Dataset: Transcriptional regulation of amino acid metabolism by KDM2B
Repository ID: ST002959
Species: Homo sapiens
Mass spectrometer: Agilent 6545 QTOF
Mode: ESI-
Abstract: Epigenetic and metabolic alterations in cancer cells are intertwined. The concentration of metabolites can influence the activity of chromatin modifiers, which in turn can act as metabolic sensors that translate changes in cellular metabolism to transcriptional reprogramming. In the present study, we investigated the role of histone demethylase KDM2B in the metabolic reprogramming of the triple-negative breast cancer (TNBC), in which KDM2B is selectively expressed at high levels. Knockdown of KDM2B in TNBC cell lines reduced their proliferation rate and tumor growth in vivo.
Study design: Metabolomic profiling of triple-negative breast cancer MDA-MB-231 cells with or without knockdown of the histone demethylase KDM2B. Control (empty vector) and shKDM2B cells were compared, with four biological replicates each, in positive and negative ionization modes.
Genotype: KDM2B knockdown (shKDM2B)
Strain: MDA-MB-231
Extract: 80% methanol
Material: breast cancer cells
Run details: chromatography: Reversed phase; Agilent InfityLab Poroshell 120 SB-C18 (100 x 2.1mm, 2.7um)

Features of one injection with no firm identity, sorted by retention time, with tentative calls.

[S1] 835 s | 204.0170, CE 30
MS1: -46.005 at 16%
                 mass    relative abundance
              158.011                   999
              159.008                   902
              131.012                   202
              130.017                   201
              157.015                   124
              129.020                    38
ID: Neutral losses: CH2O2 to 158.011, C2H2O3 to 130.017.

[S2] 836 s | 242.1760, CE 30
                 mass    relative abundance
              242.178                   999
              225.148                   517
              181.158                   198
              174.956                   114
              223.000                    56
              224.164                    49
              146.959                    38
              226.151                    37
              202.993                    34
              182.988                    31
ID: Neutral losses: NH3 to 225.148. Tentative formulas, best first: C13H24NO3-, score 0.94. The first would be C13H25NO3 as [M-H]-. If C13H24NO3-: main product ions: 225.148 C13H21O3-, 224.164 C13H22NO2-, 181.158 C12H21O-.

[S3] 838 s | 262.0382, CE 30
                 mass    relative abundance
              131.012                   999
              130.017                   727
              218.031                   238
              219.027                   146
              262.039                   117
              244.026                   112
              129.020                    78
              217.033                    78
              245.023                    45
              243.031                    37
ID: Likely metal adduct ion.

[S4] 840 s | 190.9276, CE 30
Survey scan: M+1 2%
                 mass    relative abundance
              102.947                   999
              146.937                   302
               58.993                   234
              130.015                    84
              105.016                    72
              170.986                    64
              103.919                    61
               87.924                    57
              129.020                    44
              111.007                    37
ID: Likely inorganic or metal-containing ion.

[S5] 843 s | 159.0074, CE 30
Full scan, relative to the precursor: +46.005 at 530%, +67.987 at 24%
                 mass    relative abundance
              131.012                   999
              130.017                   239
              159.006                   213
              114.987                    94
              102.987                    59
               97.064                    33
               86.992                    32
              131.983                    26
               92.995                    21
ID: Likely formula C9H4O3 ([M-H]-, ion C9H3O3-).

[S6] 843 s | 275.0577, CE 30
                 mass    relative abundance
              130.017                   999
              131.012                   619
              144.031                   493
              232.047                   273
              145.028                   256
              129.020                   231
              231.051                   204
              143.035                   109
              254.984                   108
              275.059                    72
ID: Likely nickel adduct ion: NiC12H15N3O-.

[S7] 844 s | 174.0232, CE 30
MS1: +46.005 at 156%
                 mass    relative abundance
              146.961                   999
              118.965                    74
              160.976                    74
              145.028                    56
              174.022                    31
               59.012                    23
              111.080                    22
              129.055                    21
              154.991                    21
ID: Likely inorganic or metal-containing ion.

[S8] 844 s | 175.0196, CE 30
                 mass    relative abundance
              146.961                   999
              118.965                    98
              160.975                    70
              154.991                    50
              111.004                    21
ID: Likely inorganic or metal-containing ion.

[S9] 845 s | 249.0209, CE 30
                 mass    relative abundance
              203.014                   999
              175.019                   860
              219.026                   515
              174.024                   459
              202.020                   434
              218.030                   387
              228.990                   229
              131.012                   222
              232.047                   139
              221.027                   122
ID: Neutral losses: CH2O2 to 203.014, C2H2O3 to 175.019.

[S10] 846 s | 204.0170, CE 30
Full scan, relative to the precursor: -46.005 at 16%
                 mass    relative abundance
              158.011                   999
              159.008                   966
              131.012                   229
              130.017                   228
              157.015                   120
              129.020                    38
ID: Neutral losses: CH2O2 to 158.011, C2H2O3 to 130.017.

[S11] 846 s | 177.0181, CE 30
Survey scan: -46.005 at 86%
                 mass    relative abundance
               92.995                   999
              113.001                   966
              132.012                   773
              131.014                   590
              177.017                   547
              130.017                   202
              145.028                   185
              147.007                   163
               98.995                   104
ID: Neutral losses: CH2O to 147.007, CH2O2 + H2O to 113.001.

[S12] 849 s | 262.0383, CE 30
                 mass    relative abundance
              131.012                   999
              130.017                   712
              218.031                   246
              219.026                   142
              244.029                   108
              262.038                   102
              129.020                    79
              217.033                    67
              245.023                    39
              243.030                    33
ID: Likely metal adduct ion.

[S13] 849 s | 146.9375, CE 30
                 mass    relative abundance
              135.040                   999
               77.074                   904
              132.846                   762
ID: Likely inorganic or metal-containing ion. A better scan would help confirm this.

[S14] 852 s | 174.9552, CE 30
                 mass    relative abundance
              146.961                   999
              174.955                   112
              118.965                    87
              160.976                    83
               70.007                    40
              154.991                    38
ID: Likely calcium adduct ion: CaC3H3O6-. A better scan would help confirm this.

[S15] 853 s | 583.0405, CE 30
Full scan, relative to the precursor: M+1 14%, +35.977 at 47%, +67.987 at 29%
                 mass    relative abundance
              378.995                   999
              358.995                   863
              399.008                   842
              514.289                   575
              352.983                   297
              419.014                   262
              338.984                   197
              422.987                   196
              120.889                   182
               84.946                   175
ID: Tentative formulas, best first: C23H21O14P2-, score 0.52. The first would be C23H22O14P2 as [M-H]-. If C23H21O14P2-: assigned ions: 419.014 C18H12O10P-, 378.995 C12H13O10P2-.

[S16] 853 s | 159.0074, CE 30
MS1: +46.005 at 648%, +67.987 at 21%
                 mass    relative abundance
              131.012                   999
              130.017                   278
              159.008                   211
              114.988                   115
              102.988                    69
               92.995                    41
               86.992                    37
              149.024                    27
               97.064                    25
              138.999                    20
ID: Likely formula C9H4O3 ([M-H]-, ion C9H3O3-).

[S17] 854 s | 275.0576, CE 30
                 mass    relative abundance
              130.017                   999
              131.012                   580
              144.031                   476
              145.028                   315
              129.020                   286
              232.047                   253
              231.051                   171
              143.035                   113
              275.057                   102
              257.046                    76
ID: Likely nickel adduct ion: NiC12H15N3O-.

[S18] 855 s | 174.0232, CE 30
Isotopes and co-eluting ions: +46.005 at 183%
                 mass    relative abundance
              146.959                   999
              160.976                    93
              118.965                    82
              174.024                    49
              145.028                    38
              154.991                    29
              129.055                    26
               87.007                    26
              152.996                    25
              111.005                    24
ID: Likely inorganic or metal-containing ion.

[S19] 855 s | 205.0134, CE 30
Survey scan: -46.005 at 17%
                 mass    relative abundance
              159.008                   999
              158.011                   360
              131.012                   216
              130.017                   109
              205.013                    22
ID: Ion formula probably C10H5O5-. This ion alone may not settle the call.

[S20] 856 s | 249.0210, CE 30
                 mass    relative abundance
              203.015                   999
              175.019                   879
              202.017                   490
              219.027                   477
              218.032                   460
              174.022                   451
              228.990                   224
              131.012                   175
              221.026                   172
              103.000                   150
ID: Neutral losses: CH2O2 to 203.015, C2H2O3 to 175.019.

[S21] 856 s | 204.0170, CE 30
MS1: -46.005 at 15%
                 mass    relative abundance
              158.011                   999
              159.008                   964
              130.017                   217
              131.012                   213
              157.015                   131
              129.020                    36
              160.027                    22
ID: Neutral losses: CH2O2 to 158.011, C2H2O3 to 130.017.

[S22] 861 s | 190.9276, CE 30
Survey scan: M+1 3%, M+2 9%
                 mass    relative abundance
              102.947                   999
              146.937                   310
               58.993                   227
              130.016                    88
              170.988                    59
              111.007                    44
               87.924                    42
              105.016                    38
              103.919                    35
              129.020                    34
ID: Likely inorganic or metal-containing ion.

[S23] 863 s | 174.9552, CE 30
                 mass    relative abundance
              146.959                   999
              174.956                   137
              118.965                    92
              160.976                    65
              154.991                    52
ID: Likely calcium adduct ion: CaC3H3O6-. A better scan would help confirm this.

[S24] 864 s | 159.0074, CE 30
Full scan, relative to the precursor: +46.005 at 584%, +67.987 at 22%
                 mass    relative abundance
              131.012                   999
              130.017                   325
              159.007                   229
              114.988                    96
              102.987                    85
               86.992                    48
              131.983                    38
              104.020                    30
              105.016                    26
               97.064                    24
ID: Likely formula C9H4O3 ([M-H]-, ion C9H3O3-).

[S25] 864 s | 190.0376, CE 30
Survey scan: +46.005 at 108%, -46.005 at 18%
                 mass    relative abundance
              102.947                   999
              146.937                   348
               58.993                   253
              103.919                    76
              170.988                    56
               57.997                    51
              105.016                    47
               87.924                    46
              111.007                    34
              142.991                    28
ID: Likely inorganic or metal-containing ion.

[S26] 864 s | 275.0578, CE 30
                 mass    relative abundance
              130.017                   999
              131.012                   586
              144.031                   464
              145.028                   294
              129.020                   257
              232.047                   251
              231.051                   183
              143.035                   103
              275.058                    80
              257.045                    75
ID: Likely nickel adduct ion: NiC12H15N3O-.

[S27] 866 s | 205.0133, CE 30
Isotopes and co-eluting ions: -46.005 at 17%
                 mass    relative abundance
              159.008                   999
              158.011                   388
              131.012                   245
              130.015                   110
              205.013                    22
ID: Ion formula probably C10H5O5-. This ion alone may not settle the call.

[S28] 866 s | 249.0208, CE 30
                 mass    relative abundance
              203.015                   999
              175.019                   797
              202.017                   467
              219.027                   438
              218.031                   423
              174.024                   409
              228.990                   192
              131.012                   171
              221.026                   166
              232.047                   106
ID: Neutral losses: CH2O2 to 203.015, C2H2O3 to 175.019.

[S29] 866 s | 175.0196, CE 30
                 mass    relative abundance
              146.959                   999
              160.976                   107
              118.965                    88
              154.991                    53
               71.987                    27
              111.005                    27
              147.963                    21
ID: Likely inorganic or metal-containing ion.

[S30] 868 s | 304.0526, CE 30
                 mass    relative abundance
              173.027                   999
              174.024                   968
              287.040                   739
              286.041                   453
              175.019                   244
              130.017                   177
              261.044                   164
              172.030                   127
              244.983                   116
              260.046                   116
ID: Neutral losses: H2O to 286.041, HNCO to 261.044.

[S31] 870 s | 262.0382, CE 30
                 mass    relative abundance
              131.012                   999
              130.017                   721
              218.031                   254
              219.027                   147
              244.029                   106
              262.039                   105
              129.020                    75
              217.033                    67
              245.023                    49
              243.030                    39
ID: Likely metal adduct ion.

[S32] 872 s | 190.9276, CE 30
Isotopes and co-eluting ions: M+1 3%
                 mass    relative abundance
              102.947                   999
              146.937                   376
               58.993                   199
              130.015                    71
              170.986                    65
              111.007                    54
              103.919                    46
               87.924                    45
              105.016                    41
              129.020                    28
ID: Likely inorganic or metal-containing ion.

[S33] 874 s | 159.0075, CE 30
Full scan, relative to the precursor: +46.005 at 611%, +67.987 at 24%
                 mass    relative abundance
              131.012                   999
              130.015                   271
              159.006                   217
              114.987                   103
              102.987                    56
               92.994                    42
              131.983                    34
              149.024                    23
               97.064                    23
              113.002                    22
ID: Likely formula C9H4O3 ([M-H]-, ion C9H3O3-).

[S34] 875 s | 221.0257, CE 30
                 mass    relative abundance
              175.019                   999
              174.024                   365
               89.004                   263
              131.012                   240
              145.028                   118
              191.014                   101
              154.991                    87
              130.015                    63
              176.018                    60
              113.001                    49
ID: Neutral losses: CH2O to 191.014, CH2O2 to 175.019.
